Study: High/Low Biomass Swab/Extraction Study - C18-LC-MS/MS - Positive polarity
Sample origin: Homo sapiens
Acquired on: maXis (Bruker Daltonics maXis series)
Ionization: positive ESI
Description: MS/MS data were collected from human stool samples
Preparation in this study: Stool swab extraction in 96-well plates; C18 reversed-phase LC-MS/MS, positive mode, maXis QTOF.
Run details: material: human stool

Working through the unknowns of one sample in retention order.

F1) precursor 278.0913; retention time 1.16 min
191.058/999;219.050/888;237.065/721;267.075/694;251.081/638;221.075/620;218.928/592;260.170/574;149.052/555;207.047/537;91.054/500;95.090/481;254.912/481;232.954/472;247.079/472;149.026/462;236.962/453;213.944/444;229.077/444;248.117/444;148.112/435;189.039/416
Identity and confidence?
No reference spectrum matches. No confident formula. Mass differences fit HCN to 251.081. Small ions: 91.054 C7H7+.

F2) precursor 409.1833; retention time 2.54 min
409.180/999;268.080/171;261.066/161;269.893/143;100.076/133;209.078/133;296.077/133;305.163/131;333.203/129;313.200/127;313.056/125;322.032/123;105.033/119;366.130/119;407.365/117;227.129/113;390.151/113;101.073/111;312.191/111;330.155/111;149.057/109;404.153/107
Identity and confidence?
Tentative composition C19H30NaO8+. This ion alone may not settle the call.

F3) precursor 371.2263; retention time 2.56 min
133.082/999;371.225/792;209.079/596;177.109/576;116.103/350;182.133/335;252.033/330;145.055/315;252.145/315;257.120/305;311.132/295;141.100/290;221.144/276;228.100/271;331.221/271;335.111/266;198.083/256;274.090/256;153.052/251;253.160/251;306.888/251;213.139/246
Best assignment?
Tentative composition C16H35O9+. This scan alone may not settle the call. Much of the strong signal is not assigned to this ion.

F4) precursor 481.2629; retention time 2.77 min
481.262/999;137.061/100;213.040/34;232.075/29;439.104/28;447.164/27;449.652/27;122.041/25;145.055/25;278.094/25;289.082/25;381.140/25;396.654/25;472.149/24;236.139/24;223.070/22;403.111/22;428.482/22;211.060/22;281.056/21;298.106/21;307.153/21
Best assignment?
The ion is C20H42NaO11+. This ion alone may not settle the call.

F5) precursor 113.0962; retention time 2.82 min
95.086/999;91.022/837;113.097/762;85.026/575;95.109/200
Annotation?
C7H13O+; most likely C7H12O as [M+H]+. No structure assigned.

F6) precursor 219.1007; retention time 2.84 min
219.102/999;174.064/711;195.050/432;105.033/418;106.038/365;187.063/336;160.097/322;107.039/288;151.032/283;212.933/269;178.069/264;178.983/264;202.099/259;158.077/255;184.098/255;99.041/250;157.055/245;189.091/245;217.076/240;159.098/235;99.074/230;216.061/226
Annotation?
Tentative composition C13H15O3+. This scan alone may not settle the call. Much of the strong signal is not assigned to this ion.

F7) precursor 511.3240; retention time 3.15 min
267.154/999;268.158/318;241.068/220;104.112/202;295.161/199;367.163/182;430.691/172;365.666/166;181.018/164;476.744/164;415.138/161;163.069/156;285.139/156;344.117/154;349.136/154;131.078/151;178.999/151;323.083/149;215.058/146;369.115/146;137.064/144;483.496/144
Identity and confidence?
The ion is C26H48NaO8+. This scan alone may not settle the call. Much of the strong signal is not assigned to this ion.

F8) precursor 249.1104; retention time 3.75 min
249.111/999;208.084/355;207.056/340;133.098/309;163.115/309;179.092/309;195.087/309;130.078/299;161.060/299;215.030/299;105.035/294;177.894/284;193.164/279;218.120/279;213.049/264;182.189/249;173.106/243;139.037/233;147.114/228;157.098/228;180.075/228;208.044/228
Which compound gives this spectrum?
The ion is C12H18NaO4+. This ion alone may not settle the call. Much of the strong signal is not assigned to this ion.

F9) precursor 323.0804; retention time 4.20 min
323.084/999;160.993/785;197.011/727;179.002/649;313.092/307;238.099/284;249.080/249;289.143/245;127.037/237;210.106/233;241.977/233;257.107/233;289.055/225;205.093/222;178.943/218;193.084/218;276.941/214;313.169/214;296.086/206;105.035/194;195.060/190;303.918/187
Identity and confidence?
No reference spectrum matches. No confident formula. Mass differences fit C2H2O3 to 249.080.

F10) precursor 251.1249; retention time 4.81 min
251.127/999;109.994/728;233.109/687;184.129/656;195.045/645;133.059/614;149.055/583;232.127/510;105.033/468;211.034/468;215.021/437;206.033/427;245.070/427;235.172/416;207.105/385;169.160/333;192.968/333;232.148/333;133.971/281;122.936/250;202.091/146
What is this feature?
Tentative composition C12H20NaO4+. This ion alone may not settle the call. Much of the strong signal is not assigned to this ion.

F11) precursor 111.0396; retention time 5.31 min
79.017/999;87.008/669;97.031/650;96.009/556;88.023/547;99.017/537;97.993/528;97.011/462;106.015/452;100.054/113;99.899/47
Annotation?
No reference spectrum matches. No confident formula.

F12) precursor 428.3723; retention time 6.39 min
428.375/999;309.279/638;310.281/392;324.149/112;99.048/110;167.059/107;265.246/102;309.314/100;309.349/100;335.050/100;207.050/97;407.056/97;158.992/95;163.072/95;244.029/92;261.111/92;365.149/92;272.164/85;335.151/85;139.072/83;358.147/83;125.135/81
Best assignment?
Tentative composition C25H50NO4+. This scan alone may not settle the call.

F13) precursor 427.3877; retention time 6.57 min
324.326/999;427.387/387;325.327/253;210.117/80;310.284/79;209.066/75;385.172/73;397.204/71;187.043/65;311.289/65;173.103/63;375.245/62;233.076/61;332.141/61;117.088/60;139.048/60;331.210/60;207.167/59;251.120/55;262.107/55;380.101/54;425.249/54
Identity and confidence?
Tentatively carboxymethyl-dimethyl-[3-(octadecanoylamino)propyl]azanium, CCCCCCCCCCCCCCCCCC(=O)NCCC[N+](C)(C)CC(=O)[O-] or a related isomer (C25H50N2O3, [M+H]+). This scan alone may not settle the call.
Chance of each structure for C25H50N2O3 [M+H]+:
carboxymethyl-dimethyl-[3-(octadecanoylamino)propyl]azanium, CCCCCCCCCCCCCCCCCC(=O)NCCC[N+](C)(C)CC(=O)[O-] 58%
none of these 42%
Peak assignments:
324.326 C21H42NO+
427.387 precursor

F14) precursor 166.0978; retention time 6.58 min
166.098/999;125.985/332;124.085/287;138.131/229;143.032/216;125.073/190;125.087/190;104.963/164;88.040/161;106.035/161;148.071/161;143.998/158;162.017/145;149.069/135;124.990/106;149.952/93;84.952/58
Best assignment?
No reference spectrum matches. No confident formula. Small ions: 125.073 C6H9N2O+.

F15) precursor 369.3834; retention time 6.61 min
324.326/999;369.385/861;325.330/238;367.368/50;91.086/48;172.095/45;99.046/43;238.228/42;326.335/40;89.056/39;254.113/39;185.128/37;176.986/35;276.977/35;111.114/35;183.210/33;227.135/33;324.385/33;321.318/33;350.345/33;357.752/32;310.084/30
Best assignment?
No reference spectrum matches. Formula candidates: C23H49N2O+ 0.16. Mass differences fit C2H7N to 324.326.

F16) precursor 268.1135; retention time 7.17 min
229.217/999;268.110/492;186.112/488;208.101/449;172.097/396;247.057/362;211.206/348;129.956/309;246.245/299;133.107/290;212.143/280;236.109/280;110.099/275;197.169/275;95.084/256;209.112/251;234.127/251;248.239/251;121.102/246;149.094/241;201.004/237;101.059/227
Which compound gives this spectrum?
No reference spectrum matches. No confident formula. Mass differences fit H2S to 234.127. Small ions: 121.102 C9H13+.

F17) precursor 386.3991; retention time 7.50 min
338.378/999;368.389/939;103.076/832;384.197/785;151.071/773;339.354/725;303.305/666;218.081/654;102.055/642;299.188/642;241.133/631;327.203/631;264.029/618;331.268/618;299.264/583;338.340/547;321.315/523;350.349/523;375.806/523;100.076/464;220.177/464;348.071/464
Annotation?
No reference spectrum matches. Formula candidates: C24H52NO2+ 0.22. Mass differences fit H2O to 368.389. Small ions: 102.055 C4H8NO2+.

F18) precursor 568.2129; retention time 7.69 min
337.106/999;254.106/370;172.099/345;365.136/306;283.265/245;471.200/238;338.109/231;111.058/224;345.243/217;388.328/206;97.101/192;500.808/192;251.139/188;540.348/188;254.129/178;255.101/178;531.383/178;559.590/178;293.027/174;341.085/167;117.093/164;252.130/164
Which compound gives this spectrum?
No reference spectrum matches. No confident formula. Mass differences fit C8H13NO5 to 365.136. Small ions: 97.101 C7H13+.

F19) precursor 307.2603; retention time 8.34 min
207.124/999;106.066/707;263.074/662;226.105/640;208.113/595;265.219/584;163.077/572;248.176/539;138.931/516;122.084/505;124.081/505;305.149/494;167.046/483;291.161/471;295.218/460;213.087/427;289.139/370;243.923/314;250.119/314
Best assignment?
The ion is C18H36NaO2+. This ion alone may not settle the call. Much of the strong signal is not assigned to this ion.

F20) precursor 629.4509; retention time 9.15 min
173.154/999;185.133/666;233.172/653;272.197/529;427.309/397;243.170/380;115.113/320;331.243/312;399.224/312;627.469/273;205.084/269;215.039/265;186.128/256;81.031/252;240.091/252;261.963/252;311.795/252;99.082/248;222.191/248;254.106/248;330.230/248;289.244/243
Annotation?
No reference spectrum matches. No confident formula. Small ions: 99.082 C6H11O+.

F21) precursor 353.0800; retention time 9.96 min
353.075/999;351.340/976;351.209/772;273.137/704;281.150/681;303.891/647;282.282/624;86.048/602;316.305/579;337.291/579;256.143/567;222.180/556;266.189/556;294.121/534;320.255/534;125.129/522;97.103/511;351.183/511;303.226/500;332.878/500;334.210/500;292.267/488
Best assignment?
Tentative composition C18H18KO5+. This ion alone may not settle the call. Much of the strong signal is not assigned to this ion.

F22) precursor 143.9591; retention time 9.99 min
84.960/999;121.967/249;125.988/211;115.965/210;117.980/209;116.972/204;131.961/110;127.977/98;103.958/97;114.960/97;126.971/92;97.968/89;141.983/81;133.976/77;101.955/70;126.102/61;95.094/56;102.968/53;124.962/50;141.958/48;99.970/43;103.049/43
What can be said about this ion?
Likely inorganic or metal-containing ion. This scan alone may not settle the call.
